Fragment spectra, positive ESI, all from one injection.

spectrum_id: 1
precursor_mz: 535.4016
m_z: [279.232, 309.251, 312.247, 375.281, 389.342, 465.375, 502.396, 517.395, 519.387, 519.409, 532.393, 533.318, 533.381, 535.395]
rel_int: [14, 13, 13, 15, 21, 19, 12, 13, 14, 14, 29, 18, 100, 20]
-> Tentative composition C32H55O6+. A better scan would help confirm this. Retention 5.1 min.

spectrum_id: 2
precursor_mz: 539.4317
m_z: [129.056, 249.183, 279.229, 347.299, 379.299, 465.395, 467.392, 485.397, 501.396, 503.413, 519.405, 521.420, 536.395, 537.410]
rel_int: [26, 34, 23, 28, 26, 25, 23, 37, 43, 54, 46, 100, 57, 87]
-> Tentative composition C32H59O6+. A better scan would help confirm this. Retention 5.3 min.

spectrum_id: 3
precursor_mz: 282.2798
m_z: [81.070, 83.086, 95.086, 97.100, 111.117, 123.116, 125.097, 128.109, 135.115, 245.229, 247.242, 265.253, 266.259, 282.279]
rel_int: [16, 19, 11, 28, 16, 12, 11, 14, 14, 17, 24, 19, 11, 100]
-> Ion formula C18H36NO+; adduct and structure open. Retention 5.2 min.

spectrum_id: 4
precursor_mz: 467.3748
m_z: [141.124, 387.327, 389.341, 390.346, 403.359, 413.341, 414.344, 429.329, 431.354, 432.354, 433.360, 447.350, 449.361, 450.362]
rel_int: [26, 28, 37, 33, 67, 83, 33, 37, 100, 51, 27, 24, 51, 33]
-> Tentative composition C28H51O5+. A better scan would help confirm this. Retention 5.1 min.

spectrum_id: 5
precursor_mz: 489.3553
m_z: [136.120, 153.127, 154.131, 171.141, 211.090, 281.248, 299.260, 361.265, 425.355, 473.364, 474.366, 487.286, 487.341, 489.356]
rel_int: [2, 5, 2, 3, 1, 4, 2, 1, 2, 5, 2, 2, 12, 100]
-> Tentative composition C30H49O5+. A better scan would help confirm this. Retention 5.1 min.

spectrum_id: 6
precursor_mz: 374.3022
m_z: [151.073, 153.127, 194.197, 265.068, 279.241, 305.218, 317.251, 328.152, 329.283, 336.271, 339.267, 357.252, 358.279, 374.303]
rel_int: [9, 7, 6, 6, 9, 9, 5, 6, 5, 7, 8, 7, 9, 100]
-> Ion formula C22H41NNaO2+; adduct and structure open. Another ion of the same compound would help confirm this. Retention 5.1 min.

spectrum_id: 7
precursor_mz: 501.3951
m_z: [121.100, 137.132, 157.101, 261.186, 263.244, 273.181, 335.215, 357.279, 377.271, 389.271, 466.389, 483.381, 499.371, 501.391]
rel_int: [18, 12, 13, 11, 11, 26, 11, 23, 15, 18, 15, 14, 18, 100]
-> Tentative composition C32H53O4+. A better scan would help confirm this. Retention 5.1 min.

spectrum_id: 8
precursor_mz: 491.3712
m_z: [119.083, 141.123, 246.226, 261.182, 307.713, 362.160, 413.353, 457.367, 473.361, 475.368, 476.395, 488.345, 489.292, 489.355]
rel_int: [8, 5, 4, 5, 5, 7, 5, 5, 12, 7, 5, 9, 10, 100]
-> Tentative composition C30H51O5+. A better scan would help confirm this. Retention 5.1 min.

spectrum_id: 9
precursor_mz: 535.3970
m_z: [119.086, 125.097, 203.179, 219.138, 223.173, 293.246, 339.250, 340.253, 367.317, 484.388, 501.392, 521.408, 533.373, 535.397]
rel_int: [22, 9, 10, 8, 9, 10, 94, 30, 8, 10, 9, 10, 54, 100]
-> Tentative composition C32H55O6+. A better scan would help confirm this. Retention 5.3 min.

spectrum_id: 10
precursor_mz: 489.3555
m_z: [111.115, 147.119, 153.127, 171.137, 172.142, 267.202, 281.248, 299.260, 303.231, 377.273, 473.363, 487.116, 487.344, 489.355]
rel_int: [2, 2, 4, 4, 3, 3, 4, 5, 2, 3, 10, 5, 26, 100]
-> Ion formula C30H49O5+; adduct and structure open. A better scan would help confirm this. Retention 5.1 min.

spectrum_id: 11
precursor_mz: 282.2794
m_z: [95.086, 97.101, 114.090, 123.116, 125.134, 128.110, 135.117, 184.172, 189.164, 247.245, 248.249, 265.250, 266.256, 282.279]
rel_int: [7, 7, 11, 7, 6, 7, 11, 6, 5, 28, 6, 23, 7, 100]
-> Ion formula C18H36NO+; adduct and structure open. Retention 5.2 min.

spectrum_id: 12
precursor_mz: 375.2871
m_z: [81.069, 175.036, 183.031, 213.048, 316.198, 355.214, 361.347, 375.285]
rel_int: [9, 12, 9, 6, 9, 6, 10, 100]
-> Tentative composition C22H40NaO3+. Another ion of the same compound would help confirm this. Retention 5.2 min.

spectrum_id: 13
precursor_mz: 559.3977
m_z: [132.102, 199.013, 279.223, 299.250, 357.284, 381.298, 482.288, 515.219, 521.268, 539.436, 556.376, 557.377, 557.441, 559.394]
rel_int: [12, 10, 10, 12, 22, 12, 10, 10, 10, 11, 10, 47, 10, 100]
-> Tentative composition C32H56NaO6+. Another ion of the same compound would help confirm this. Retention 5.1 min.

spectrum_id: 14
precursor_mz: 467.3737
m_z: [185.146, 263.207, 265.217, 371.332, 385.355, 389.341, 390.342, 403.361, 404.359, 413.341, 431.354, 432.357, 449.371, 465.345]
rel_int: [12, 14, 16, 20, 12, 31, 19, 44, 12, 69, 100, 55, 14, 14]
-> Tentative composition C28H51O5+. A better scan would help confirm this. Retention 5.1 min.

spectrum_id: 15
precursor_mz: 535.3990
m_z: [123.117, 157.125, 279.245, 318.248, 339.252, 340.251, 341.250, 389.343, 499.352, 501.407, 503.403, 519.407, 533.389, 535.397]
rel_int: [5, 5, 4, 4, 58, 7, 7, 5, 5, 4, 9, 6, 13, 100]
ann: ["C9H15+", null, null, null, "C20H35O4+", null, null, null, null, null, null, null, null, "C32H55O6+ (precursor)"]
-> Tentative composition C32H55O6+. Retention 5.3 min.

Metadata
Organism or sample type: Homo sapiens
Instrument: maXis
Study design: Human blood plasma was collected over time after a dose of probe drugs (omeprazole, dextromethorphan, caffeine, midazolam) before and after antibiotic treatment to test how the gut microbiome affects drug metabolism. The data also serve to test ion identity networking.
Preparation in this study: Blood plasma untargeted LC-MS/MS on a maXis qTOF, positive mode.
Sample metadata: material: blood plasma; method: LC-MS/MS positive mode maXis; time: 480 min after dosing; treatment: probe drugs (omeprazole, dextromethorphan, caffeine, midazolam); clinical group: after antibiotics
Project: INN - Drug Metabolism Blood
Keywords: blood, human, mass spectrometry, metabolomics, untargeted, drug metabolism
